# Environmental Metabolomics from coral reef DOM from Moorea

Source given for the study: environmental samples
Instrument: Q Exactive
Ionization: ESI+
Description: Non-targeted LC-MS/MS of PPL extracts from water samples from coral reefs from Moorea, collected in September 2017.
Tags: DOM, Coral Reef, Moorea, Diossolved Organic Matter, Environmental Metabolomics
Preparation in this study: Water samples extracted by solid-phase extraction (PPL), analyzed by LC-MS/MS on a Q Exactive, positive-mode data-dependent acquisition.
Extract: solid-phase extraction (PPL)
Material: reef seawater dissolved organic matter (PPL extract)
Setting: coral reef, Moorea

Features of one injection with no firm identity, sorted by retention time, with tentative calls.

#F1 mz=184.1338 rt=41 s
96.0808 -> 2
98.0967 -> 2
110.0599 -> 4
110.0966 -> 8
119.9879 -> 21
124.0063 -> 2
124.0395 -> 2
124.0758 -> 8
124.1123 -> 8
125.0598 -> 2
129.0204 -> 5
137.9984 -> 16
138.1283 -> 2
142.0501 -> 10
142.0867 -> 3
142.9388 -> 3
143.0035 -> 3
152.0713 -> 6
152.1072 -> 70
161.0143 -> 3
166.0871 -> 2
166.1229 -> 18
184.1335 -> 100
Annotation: Ion C10H18NO2+, likely [M+H]+ of C10H17NO2; structure open.
Peak assignments: m/z 110.0599 C6H8NO+ loss of C4H10O; m/z 110.0966 C7H12N+ loss of C3H6O2; m/z 124.0758 C7H10NO+ loss of C3H8O; m/z 124.1123 C8H14N+ loss of C2H4O2; m/z 142.0867 C7H12NO2+ loss of C3H6; m/z 152.1072 C9H14NO+ loss of CH4O; m/z 166.1229 C10H16NO+ loss of H2O; m/z 184.1335 C10H18NO2+ (precursor)

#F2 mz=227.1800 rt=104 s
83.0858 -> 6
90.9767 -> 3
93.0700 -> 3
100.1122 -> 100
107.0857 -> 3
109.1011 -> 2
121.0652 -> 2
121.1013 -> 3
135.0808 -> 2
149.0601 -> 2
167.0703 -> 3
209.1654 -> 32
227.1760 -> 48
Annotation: Small ions: 83.0858 C6H11+.

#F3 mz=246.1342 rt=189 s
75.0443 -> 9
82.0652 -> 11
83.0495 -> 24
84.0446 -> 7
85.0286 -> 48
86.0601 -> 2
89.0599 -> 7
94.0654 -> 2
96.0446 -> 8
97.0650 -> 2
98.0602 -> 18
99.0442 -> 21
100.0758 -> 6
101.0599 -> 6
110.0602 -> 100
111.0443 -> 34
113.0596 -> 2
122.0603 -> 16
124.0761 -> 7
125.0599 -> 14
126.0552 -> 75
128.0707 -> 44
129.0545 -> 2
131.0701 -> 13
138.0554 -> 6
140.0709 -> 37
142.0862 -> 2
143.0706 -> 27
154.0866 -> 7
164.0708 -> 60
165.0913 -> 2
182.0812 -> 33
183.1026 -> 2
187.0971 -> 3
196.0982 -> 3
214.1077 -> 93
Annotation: Ion C11H20NO5+, likely [M+H]+ of C11H19NO5; structure open.
Peak assignments: m/z 75.0443 C3H7O2+; m/z 82.0652 C5H8N+; m/z 83.0495 C5H7O+; m/z 84.0446 C4H6NO+; m/z 85.0286 C4H5O2+; m/z 89.0599 C4H9O2+; m/z 96.0446 C5H6NO+; m/z 98.0602 C5H8NO+; m/z 99.0442 C5H7O2+; m/z 100.0758 C5H10NO+; m/z 101.0599 C5H9O2+; m/z 110.0602 C6H8NO+; m/z 111.0443 C6H7O2+; m/z 122.0603 C7H8NO+; m/z 124.0761 C7H10NO+; m/z 125.0599 C7H9O2+; m/z 126.0552 C6H8NO2+; m/z 128.0707 C6H10NO2+; m/z 131.0701 C6H11O3+; m/z 140.0709 C7H10NO2+; m/z 143.0706 C7H11O3+; m/z 154.0866 C8H12NO2+ loss of C3H8O3; m/z 164.0708 C9H10NO2+ loss of C2H10O3; m/z 182.0812 C9H12NO3+ loss of C2H8O2; m/z 214.1077 C10H16NO4+ loss of CH4O

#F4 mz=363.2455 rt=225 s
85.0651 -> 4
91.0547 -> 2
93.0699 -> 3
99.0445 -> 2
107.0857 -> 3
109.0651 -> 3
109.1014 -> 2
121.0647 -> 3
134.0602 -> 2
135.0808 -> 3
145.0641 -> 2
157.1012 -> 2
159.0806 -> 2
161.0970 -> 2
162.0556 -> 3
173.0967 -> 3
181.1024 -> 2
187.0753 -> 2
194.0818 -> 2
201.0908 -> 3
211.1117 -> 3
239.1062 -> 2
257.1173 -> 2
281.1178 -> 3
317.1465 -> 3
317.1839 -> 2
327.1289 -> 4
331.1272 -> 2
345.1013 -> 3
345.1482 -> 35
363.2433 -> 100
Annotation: Small ions: 157.1012 C12H13+, 135.0808 C9H11O+, 121.0647 C8H9O+, 109.1014 C8H13+, 109.0651 C7H9O+, 107.0857 C8H11+, 99.0445 C5H7O2+, 93.0699 C7H9+, 91.0547 C7H7+, 85.0651 C5H9O+.

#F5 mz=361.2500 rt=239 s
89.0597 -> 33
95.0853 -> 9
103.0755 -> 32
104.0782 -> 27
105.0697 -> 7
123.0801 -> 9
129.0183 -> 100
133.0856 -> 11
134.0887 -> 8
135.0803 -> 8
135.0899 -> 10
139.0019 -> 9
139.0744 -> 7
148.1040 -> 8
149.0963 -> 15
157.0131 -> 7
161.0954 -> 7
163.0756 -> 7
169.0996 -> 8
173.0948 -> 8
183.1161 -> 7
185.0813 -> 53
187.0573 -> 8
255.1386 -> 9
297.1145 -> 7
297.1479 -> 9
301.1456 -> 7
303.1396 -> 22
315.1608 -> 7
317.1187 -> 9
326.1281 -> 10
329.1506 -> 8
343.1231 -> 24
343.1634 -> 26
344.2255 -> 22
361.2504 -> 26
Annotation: Candidate ion formulas, none certain: C19H38O4P+ 0.54. The first would be C19H37O4P as [M+H]+. Assuming C19H38O4P+: peaks explained: 183.1161 C14H15+, 169.0996 C6H18O3P+, 161.0954 C11H13O+, 149.0963 C10H13O+, 135.0803 C9H11O+, 123.0801 C8H11O+, 105.0697 C8H9+, 95.0853 C7H11+.

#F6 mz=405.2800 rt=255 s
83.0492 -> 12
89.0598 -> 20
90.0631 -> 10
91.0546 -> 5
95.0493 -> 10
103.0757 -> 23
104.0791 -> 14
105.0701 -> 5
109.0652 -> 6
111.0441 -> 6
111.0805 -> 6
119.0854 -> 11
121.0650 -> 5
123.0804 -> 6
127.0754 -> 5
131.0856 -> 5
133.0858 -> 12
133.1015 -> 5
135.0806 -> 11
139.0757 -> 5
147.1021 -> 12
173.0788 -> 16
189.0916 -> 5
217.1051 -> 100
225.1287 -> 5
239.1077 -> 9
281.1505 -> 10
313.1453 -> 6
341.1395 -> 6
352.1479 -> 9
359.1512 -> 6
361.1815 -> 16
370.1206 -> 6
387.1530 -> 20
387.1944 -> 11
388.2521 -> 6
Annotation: Small ions: 147.1021 C7H15O3+, 135.0806 C9H11O+, 131.0856 C10H11+, 127.0754 C7H11O2+, 123.0804 C8H11O+, 121.0650 C8H9O+, 119.0854 C9H11+, 111.0805 C7H11O+, 111.0441 C6H7O2+, 109.0652 C7H9O+, 105.0701 C8H9+, 103.0757 C5H11O2+, 95.0493 C6H7O+, 91.0546 C7H7+, 89.0598 C4H9O2+, 83.0492 C5H7O+.

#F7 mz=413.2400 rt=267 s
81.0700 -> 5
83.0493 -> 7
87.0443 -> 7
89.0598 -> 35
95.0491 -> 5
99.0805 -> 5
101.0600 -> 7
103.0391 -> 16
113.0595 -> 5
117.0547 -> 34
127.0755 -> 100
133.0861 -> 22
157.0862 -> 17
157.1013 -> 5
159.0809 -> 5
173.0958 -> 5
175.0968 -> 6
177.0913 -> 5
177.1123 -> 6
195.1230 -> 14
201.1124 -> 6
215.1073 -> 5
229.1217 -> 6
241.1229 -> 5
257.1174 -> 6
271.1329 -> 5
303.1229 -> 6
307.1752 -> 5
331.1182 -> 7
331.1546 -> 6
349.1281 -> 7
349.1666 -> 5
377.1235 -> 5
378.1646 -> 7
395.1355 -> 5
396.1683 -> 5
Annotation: Candidate ion formulas, none certain: C19H33N4O6+ 0.36. Small ions: 173.0958 C12H13O+, 157.0862 C8H13O3+, 127.0755 C7H11O2+, 117.0547 C5H9O3+, 103.0391 C4H7O3+, 101.0600 C5H9O2+, 99.0805 C6H11O+, 89.0598 C4H9O2+, 87.0443 C4H7O2+, 83.0493 C5H7O+, 81.0700 C6H9+.

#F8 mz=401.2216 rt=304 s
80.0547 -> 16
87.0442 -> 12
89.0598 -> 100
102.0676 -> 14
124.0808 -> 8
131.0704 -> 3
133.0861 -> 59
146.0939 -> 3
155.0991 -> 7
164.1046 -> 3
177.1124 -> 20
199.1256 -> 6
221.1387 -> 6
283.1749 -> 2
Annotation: Ion C16H34NO10+, likely [M+NH4]+ of C16H30O10; structure open. What was isolated is the M+1 isotope of that ion.

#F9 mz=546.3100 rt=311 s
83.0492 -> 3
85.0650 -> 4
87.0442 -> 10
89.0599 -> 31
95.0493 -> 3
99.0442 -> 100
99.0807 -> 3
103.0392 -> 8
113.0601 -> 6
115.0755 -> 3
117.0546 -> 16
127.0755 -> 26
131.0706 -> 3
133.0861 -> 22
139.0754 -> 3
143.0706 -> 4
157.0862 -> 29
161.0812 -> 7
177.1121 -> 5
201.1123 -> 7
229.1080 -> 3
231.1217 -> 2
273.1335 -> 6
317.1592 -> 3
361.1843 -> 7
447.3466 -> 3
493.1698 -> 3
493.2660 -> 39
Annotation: Small ions: 161.0812 C7H13O4+, 157.0862 C8H13O3+, 127.0755 C7H11O2+, 117.0546 C5H9O3+, 113.0601 C6H9O2+, 103.0392 C4H7O3+, 99.0442 C5H7O2+, 89.0599 C4H9O2+, 87.0442 C4H7O2+.

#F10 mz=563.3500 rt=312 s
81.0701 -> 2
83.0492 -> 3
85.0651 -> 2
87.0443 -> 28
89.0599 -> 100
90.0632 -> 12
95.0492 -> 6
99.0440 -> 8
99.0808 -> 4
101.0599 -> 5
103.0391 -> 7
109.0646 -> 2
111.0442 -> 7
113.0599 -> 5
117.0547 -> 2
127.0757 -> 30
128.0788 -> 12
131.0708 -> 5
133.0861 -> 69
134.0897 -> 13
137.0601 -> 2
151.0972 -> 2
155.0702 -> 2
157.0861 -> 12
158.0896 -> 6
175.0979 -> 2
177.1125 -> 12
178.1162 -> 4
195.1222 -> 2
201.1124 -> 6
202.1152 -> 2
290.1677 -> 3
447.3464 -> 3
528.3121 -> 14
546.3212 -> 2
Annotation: Neutral losses: H2O + NH3 to 528.3121. Small ions: 157.0861 C8H13O3+, 127.0757 C7H11O2+, 113.0599 C6H9O2+, 111.0442 C6H7O2+, 103.0391 C4H7O3+, 101.0599 C5H9O2+, 99.0440 C5H7O2+, 95.0492 C6H7O+, 89.0599 C4H9O2+, 87.0443 C4H7O2+.

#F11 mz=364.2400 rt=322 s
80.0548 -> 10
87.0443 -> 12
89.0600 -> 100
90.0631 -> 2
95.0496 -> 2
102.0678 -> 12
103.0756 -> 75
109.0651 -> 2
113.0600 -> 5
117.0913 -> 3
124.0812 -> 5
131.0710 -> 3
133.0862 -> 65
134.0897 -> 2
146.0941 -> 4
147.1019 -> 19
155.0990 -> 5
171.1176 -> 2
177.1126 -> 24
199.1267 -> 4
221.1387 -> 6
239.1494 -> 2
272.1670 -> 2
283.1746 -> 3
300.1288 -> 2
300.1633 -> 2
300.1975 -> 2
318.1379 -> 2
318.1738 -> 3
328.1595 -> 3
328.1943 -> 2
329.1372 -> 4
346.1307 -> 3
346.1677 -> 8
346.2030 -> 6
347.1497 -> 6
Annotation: Small ions: 147.1019 C7H15O3+, 113.0600 C6H9O2+, 103.0756 C5H11O2+, 89.0600 C4H9O2+, 87.0443 C4H7O2+.

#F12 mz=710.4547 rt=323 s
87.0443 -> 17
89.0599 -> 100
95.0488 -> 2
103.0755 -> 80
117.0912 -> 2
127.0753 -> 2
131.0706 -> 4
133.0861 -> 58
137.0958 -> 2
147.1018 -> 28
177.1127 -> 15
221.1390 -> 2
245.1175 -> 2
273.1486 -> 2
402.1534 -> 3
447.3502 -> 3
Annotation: Tentatively COCCOCCOCCOCCOCCOCCOCCOCCOCCOCCOCCOCCOCCOCCOCCO (C31H64O16, [M+NH4]+).
Chance of each structure for C31H64O16 [M+NH4]+: COCCOCCOCCOCCOCCOCCOCCOCCOCCOCCOCCOCCOCCOCCOCCO (0.62); not listed (0.38)
Peak assignments: m/z 87.0443 C4H7O2+; m/z 89.0599 C4H9O2+; m/z 103.0755 C5H11O2+; m/z 147.1018 C7H15O3+; m/z 177.1127 C8H17O4+

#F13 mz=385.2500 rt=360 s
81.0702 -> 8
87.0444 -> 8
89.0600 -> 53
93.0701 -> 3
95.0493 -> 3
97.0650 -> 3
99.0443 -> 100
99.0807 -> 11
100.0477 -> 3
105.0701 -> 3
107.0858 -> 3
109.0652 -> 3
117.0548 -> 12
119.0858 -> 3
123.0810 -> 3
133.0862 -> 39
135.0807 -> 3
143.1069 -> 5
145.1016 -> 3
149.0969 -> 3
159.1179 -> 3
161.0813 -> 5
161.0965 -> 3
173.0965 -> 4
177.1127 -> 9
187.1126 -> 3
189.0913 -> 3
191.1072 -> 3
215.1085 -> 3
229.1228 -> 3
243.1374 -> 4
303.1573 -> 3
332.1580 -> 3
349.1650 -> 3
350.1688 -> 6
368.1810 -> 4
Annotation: Small ions: 161.0813 C7H13O4+, 117.0548 C5H9O3+, 99.0807 C6H11O+, 99.0443 C5H7O2+, 89.0600 C4H9O2+, 87.0444 C4H7O2+, 81.0702 C6H9+.

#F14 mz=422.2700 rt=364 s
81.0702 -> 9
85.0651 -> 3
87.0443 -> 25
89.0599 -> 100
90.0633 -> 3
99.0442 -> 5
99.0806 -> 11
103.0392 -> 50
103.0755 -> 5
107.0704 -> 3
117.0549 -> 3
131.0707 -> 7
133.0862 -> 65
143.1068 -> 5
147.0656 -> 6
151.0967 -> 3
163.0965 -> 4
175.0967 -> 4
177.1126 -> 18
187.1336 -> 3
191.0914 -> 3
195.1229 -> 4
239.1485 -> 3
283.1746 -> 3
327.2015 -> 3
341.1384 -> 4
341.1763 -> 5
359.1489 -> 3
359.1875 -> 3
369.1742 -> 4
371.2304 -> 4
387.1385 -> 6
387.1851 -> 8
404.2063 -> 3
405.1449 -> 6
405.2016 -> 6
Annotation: Small ions: 147.0656 C6H11O4+, 131.0707 C6H11O3+, 103.0392 C4H7O3+, 99.0806 C6H11O+, 99.0442 C5H7O2+, 89.0599 C4H9O2+, 87.0443 C4H7O2+, 81.0702 C6H9+.

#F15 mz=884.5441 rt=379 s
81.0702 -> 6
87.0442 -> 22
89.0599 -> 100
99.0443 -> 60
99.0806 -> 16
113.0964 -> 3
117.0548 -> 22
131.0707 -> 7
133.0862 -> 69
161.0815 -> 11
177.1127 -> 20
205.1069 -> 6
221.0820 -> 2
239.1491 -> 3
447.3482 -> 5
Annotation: Small ions: 131.0707 C6H11O3+, 117.0548 C5H9O3+, 99.0806 C6H11O+, 99.0443 C5H7O2+, 89.0599 C4H9O2+, 87.0442 C4H7O2+, 81.0702 C6H9+.
